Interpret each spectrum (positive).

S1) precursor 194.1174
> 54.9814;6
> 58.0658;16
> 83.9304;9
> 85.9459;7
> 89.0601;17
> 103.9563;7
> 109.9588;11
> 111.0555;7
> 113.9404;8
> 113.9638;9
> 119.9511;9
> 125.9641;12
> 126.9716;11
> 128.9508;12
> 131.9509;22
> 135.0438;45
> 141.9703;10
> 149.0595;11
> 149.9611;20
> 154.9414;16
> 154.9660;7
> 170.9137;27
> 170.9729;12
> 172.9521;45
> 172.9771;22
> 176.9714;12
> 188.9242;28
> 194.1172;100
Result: The ion is C11H16NO2+. A better scan would help confirm this. Much of the strong signal is not assigned to this ion. Elutes at 107 s.

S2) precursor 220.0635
> 51.0819;4
> 60.0536;4
> 88.0761;8 C4H10NO+
> 88.9878;5 C2HO4+
> 90.9770;18
> 111.8756;5
> 114.0373;9 C5H8NS+
> 128.1258;5
> 134.1040;4
> 160.0423;43 C6H10NO2S+ (loss of C2H4O2)
> 167.1069;5
> 168.1876;4
> 172.9520;5
> 174.0579;100 C7H12NO2S+ (loss of CH2O2)
> 184.1046;9
> 197.9995;5
> 220.0633;20 precursor
Result: C8H14NO4S+; most likely C8H13NO4S as [M+H]+. No structure assigned. Class: Carboxylic acids and derivatives. A better scan would help confirm this. Estimated probability 0.90. Elutes at 111 s.

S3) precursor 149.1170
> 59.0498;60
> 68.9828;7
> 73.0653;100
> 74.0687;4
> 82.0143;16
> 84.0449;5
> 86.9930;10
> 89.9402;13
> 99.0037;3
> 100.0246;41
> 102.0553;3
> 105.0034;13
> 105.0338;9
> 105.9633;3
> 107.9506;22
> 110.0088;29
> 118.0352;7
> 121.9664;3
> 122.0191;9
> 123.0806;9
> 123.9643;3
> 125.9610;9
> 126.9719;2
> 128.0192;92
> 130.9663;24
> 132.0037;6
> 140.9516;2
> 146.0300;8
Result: C7H17O3+; most likely C7H16O3 as [M+H]+. No structure assigned. Much of the strong signal is not assigned to this ion. Elutes at 107 s.

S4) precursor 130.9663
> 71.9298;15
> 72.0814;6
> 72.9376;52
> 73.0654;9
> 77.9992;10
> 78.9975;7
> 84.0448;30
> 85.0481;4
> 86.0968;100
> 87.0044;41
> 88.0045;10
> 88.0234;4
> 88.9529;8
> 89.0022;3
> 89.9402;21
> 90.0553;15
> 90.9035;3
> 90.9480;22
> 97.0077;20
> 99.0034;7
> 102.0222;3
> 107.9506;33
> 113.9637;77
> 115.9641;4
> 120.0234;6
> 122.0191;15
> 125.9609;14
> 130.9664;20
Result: Reads as iron adduct ion (FeC2H5NO2+). Estimated probability 0.97. Elutes at 117 s.

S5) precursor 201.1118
> 71.0497;12 C4H7O+
> 93.0702;10 C7H9+
> 95.0858;18 C7H11+
> 99.0443;100 C5H7O2+
> 109.1015;7 C8H13+ (loss of C2H4O4)
> 115.9794;31
> 116.9746;13
> 119.0855;7 C9H11+ (loss of CH6O4)
> 123.0803;18 C8H11O+ (loss of C2H6O3)
> 125.0596;19 C7H9O2+ (loss of C3H8O2)
> 127.0753;15 C7H11O2+ (loss of C3H6O2)
> 128.9505;15
> 131.9742;77
> 132.9694;37
> 137.0960;23 C9H13O+ (loss of CH2O2 + H2O)
> 137.9641;10
> 141.0907;14 C8H13O2+ (loss of C2H4O2)
> 149.9846;21
> 155.1064;32 C9H15O2+ (loss of CH2O2)
> 155.9746;12
> 159.9627;7
> 159.9689;32
> 160.9643;14
> 165.0910;27 C10H13O2+ (loss of 2 H2O)
> 177.9562;12
> 179.9904;8
> 183.1012;56 C10H15O3+ (loss of H2O)
> 184.1047;9
Result: C10H17O4+; most likely C10H16O4 as [M+H]+. No structure assigned. A better scan would help confirm this. Estimated probability 0.89. Elutes at 108 s.
Structure candidates for C10H16O4 [M+H]+, most likely first: 0.25 6,9-dioxo-decanoic acid, CC(=O)CCC(=O)CCCCC(=O)O; 0.03 4-acetyl-4-hydroxyoctane-2,7-dione, CC(=O)CCC(O)(CC(C)=O)C(C)=O; 0.72 not listed

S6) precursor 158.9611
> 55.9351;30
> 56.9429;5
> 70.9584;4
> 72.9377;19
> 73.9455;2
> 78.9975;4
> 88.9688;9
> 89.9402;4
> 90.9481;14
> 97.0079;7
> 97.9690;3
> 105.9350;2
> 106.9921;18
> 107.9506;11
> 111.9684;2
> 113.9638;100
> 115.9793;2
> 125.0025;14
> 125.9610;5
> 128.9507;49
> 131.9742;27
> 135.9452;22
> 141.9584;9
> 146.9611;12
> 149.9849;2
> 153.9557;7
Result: Likely inorganic or metal-containing ion. Estimated probability 0.80. Elutes at 100 s.

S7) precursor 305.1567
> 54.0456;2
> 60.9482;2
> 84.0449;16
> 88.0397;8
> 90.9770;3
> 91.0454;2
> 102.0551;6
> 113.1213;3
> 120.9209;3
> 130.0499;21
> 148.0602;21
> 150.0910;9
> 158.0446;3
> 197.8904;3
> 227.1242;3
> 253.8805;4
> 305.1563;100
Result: Best ion formula, uncertain: C17H22NO4+. The selected precursor is its M+1 isotope peak. Estimated probability 0.80. Elutes at 115 s.

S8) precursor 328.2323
> 70.0658;7
> 87.0444;2
> 89.0601;100 C4H9O2+
> 90.0634;4
> 91.8894;2
> 133.0858;61 C6H13O3+
> 134.0892;3
> 171.1125;3
> 177.1118;21 C8H17O4+
> 195.1226;3
> 199.1060;2
> 221.2819;2
> 264.8733;3
> 269.3296;2
> 283.1745;82 C12H27O7+ (loss of C2H7N)
> 283.3063;2
> 284.1779;13
> 328.2324;4 precursor
Result: Tentatively CCOCCOCCOCCOCCOCCOCCO (C14H30O7, [M+NH4]+). Class: Organooxygen compounds. Estimated probability 0.61. Elutes at 115 s.
Structure candidates for C14H30O7 [M+NH4]+, most likely first: 0.61 CCOCCOCCOCCOCCOCCOCCO; 0.39 not listed

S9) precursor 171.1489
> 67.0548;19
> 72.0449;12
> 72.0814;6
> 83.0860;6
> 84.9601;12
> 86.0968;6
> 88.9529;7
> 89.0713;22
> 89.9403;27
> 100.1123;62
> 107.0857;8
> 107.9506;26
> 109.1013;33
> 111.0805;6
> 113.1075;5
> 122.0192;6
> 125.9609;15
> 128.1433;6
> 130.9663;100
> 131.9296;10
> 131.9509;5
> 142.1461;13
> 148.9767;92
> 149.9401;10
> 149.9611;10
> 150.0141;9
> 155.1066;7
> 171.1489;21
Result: C9H19N2O+; most likely C9H18N2O as [M+H]+. No structure assigned. Much of the strong signal is not assigned to this ion. Elutes at 115 s.

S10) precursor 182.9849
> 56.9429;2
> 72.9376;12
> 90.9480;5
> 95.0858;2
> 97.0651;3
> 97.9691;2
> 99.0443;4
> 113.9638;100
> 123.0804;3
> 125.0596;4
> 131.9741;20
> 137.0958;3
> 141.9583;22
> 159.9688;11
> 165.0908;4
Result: Likely inorganic or metal-containing ion. Estimated probability 0.80. Elutes at 110 s.

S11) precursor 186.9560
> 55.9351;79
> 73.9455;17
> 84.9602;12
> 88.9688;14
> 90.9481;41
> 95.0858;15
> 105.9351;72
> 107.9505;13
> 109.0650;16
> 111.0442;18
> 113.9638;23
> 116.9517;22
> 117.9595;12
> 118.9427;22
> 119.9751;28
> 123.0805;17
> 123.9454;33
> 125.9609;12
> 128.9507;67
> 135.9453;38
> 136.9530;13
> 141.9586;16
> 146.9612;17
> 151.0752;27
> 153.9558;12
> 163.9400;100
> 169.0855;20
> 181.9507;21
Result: Likely inorganic or metal-containing ion. Estimated probability 0.80. Elutes at 112 s.

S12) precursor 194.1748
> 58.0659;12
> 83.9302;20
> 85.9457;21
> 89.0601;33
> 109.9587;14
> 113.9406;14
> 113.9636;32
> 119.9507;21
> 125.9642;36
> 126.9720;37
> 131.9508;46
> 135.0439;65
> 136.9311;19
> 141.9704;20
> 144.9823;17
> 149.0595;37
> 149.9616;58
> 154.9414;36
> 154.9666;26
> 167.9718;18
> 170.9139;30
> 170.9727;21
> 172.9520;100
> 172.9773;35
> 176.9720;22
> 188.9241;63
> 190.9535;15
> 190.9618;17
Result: Likely inorganic or metal-containing ion. Estimated probability 0.80. Elutes at 109 s.

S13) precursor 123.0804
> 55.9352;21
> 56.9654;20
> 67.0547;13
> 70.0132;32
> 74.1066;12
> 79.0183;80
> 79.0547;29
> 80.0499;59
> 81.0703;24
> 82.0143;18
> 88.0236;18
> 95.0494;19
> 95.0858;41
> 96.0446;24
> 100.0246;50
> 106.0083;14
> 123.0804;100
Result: C8H11O+; most likely C8H10O as [M+H]+. No structure assigned. Elutes at 104 s.

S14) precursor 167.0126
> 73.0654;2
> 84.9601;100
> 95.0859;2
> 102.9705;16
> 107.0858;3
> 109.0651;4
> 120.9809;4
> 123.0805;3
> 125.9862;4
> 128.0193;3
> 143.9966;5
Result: Likely inorganic or metal-containing ion. Estimated probability 0.80. Elutes at 106 s.

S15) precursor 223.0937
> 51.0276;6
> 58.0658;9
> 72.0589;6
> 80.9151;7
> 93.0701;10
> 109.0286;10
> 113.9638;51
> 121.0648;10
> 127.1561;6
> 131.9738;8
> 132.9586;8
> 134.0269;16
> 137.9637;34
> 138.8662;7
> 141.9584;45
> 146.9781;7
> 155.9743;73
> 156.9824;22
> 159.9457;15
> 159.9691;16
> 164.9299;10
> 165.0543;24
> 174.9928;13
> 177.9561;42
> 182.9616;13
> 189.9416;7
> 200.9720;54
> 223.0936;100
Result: The ion is C10H16NaO4+. This ion alone may not settle the call. Much of the strong signal is not assigned to this ion. Elutes at 107 s.

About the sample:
Species: Homo sapiens
MS platform: Q Exactive
Study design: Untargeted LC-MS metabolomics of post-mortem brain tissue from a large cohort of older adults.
Material: brain tissue
Title: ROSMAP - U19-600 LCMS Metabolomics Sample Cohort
